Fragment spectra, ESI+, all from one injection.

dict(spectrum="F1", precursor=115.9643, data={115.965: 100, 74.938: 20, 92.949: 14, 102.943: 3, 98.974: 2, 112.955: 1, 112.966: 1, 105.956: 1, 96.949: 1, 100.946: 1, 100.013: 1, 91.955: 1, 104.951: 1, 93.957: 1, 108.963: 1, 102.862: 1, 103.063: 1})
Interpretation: Likely inorganic or metal-containing ion. RT = 14.7 min

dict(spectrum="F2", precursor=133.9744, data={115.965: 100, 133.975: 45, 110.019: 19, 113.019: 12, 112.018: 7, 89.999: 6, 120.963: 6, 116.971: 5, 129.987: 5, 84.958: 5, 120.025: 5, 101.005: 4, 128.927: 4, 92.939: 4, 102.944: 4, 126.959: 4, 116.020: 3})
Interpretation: Likely inorganic or metal-containing ion. RT = 14.7 min

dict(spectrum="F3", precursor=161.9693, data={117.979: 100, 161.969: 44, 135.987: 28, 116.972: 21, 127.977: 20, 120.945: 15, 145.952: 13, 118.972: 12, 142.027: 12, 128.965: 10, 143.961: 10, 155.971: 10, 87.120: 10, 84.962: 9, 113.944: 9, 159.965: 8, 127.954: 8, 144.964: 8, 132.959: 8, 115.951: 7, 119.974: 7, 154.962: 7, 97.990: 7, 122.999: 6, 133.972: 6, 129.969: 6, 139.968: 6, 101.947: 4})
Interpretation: Likely inorganic or metal-containing ion. This scan alone may not settle the call. RT = 14.7 min

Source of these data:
Source: Mus musculus
Mass spectrometer: maXis
Preparation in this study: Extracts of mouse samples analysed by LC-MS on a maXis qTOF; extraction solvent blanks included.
Genotype: wild type
Model: MUP-uPA
Study: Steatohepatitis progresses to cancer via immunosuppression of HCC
Tags: HCC, NAFLD, NASH
